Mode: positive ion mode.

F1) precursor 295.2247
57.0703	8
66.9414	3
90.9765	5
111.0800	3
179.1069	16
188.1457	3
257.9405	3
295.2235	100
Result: Ion formula probably C16H32NaO3+. Another ion of the same compound would help confirm this. RT = 5.2 min

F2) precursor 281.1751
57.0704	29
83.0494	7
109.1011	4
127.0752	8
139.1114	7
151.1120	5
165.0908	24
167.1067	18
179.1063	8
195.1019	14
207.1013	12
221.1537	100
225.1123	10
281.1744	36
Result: Losses from the precursor: C4H8 to 225.1123, C2H4O2 to 221.1537. Main product ions: 221.1537 C14H21O2+, 167.1067 C10H15O2+, 165.0908 C10H13O2+, 57.0704 C4H9+. Ion C16H25O4+, likely [M+H]+ of C16H24O4; structure open. RT = 5.2 min

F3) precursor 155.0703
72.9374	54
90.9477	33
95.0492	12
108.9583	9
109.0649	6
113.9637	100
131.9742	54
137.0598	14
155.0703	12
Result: Losses from the precursor: H2O to 137.0598, C2H4O2 to 95.0492. Assigned ions: 137.0598 C8H9O2+, 109.0649 C7H9O+, 95.0492 C6H7O+. The ion is C8H11O3+. Some main peaks are unassigned, so the spectrum may be mixed. RT = 5.3 min

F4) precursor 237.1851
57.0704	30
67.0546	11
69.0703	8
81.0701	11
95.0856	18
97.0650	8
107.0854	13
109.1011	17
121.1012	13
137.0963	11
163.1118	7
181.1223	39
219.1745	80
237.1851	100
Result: Losses from the precursor: H2O to 219.1745, C4H8 to 181.1223. Main product ions: 219.1745 C15H23O+, 181.1223 C11H17O2+, 121.1012 C9H13+, 109.1011 C8H13+, 95.0856 C7H11+, 57.0704 C4H9+. Ion C15H25O2+, likely [M+H]+ of C15H24O2; structure open. RT = 5.3 min.
Candidates for C15H24O2 [M+H]+, with the chance of each: Geranyl tiglate, CC=C(C)C(=O)OCC=C(C)CCC=C(C)C, p=0.28; 3,7-dimethylocta-2,4,6-trienyl 3-methylbutanoate, CC(C)=CC=CC(C)=CCOC(=O)CC(C)C, p=0.03; not listed, p=0.69

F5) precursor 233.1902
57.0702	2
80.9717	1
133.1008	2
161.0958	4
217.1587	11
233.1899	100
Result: Main product ions: 217.1587 C15H21O+, 161.0958 C11H13O+, 133.1008 C10H13+, 57.0702 C4H9+. Ion C16H25O+, likely [M+H]+ of C16H24O; structure open. RT = 5.4 min

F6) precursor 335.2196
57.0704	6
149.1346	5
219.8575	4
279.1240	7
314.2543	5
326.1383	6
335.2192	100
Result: Ion formula probably C18H32NaO4+. This scan alone may not settle the call. RT = 5.4 min

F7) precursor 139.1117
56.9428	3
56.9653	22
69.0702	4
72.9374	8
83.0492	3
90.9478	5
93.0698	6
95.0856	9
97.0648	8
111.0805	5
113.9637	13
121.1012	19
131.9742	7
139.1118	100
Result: Losses from the precursor: H2O to 121.1012, C2H4 to 111.0805, C3H6 to 97.0648, C2H6O to 93.0698. The ion is C9H15O+. RT = 5.4 min

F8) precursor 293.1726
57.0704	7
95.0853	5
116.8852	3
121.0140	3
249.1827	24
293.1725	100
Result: Losses from the precursor: CO2 to 249.1827. Ion C15H26NaO4+, likely [M+Na]+ of C15H26O4; structure open. This scan alone may not settle the call. RT = 5.4 min.
Candidates for C15H26O4 [M+Na]+, with the chance of each: Ethylene brassylate, O=C1CCCCCCCCCCCC(=O)OCCO1, p=0.26; not listed, p=0.74

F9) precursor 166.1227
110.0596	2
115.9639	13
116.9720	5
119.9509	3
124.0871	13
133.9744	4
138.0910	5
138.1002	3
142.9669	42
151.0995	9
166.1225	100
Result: Losses from the precursor: C2H4 to 138.0910. Ion formula probably C10H16NO+. RT = 5.4 min

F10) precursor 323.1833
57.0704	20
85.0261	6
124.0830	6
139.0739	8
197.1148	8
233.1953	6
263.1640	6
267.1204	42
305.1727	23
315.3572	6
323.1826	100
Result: Losses from the precursor: H2O to 305.1727, C4H8 to 267.1204. RT = 5.4 min

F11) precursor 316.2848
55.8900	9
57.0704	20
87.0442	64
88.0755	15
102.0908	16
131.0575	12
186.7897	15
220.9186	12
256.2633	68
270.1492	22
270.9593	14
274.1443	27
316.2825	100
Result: Losses from the precursor: C2H4O2 to 256.2633. Ion C18H38NO3+, likely [M+H]+ of C18H37NO3; structure open. RT = 5.5 min.
Candidates for C18H37NO3 [M+H]+, with the chance of each: 2-[dodecyl(2-hydroxyethyl)amino]ethyl acetate, CCCCCCCCCCCCN(CCO)CCOC(C)=O, p=0.33; not listed, p=0.67

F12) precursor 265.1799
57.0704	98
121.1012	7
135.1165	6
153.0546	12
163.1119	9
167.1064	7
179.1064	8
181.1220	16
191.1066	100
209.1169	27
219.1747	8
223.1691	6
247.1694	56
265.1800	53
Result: Losses from the precursor: H2O to 247.1694, C4H8 to 209.1169. Ion C16H25O3+, likely [M+H]+ of C16H24O3; structure open. RT = 5.5 min

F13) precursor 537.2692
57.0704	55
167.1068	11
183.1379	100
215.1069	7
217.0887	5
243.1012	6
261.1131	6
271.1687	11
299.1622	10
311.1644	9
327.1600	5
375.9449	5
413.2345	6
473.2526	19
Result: Losses from the precursor: CH2O2 + H2O to 473.2526. Ion C28H41O10+, likely [M+H]+ of C28H40O10; structure open. RT = 5.5 min

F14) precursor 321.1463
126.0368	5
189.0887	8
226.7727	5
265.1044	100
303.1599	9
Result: Ion formula probably C19H22NaO3+. Another ion of the same compound would help confirm this. Some main peaks are unassigned, so the spectrum may be mixed. RT = 5.5 min

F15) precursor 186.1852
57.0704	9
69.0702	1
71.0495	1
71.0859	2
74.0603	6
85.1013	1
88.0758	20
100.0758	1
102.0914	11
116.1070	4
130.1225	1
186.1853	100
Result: Likely undecanamide, CCCCCCCCCCC(N)=O or a close isomer (C11H23NO, [M+H]+). Likely class: Fatty Acyls. RT = 5.6 min.
Candidates for C11H23NO [M+H]+, with the chance of each: undecanamide, CCCCCCCCCCC(N)=O, p=0.73; not listed, p=0.27

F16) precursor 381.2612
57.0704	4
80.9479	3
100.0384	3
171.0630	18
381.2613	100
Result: Fragment formulas: 171.0630 C6H12NaO4+, 57.0704 C4H9+. Ion formula probably C20H38NaO5+. RT = 5.6 min

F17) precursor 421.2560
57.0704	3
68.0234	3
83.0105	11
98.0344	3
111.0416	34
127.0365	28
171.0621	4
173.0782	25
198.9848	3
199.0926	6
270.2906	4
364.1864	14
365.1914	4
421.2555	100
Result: Ranked ion formulas (unconfirmed): C22H38NaO6+ (score 0.17, explains 64%). RT = 5.7 min

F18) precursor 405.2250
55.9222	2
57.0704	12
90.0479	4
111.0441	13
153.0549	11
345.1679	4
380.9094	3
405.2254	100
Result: Ion formula probably C21H34NaO6+. Another ion of the same compound would help confirm this. RT = 5.7 min

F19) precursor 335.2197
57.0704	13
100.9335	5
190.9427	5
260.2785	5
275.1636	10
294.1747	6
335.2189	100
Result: Ion formula probably C18H32NaO4+. This scan alone may not settle the call. RT = 5.8 min

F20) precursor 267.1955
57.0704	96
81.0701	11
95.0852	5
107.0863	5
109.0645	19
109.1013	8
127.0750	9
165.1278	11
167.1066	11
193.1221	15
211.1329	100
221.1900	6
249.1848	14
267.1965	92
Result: Losses from the precursor: H2O to 249.1848, C4H8 to 211.1329. Fragment formulas: 211.1329 C12H19O3+, 193.1221 C12H17O2+, 109.0645 C7H9O+, 57.0704 C4H9+. Ion C16H27O3+, likely [M+H]+ of C16H26O3; structure open. RT = 5.8 min

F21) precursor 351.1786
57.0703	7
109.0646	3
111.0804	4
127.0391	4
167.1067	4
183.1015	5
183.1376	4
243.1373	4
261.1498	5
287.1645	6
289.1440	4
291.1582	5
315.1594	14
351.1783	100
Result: Losses from the precursor: C2H4O2 to 291.1582. Low-mass fragments fit 167.1067 C10H15O2+, 127.0391 C6H7O3+, 111.0804 C7H11O+, 109.0646 C7H9O+, 57.0703 C4H9+. RT = 5.9 min

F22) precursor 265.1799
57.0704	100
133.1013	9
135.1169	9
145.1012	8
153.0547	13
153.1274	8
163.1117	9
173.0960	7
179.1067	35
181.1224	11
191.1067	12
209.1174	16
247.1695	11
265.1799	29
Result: Losses from the precursor: H2O to 247.1695, C4H8 to 209.1174. Ion C16H25O3+, likely [M+H]+ of C16H24O3; structure open. RT = 5.9 min

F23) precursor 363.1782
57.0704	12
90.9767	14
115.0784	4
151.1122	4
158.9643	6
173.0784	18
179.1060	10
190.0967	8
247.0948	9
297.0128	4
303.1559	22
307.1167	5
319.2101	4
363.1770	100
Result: Losses from the precursor: C4H8 to 307.1167. Low-mass fragments fit 151.1122 C10H15O+, 57.0704 C4H9+. RT = 6.0 min

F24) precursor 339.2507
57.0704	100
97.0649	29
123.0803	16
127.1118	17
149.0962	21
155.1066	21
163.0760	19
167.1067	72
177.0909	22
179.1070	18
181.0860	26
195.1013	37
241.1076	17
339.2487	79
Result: Low-mass fragments fit 127.1118 C8H15O+, 123.0803 C8H11O+, 97.0649 C6H9O+. RT = 6.0 min

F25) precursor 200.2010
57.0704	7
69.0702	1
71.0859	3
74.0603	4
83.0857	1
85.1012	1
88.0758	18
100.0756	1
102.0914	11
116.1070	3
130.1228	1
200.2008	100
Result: Assigned ions: 116.1070 C6H14NO+, 102.0914 C5H12NO+, 88.0758 C4H10NO+, 74.0603 C3H8NO+, 71.0859 C5H11+, 57.0704 C4H9+. Likely Dodecanamide, CCCCCCCCCCCC(N)=O or a close isomer (C12H25NO, [M+H]+). Likely class: Fatty Acyls. RT = 6.0 min.
Candidates for C12H25NO [M+H]+, with the chance of each: Dodecanamide, CCCCCCCCCCCC(N)=O, p=0.76; not listed, p=0.24

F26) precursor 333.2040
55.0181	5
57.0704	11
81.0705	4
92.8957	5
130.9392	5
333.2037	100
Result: Ion formula probably C18H30NaO4+. Another ion of the same compound would help confirm this. RT = 6.0 min

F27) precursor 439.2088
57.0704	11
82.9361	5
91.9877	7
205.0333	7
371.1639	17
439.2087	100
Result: Ion formula probably C24H32NaO6+. RT = 6.1 min

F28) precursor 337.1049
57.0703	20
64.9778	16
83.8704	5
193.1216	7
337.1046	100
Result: Ion formula probably C18H18NaO5+. This scan alone may not settle the call. RT = 6.2 min

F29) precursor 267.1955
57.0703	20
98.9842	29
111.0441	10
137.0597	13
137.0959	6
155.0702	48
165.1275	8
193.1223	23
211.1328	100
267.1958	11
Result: Losses from the precursor: C4H8 to 211.1328. Ion C16H27O3+, likely [M+H]+ of C16H26O3; structure open. RT = 6.2 min

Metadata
Source given for the study: environmental samples
Mass spectrometer: Q Exactive
Method: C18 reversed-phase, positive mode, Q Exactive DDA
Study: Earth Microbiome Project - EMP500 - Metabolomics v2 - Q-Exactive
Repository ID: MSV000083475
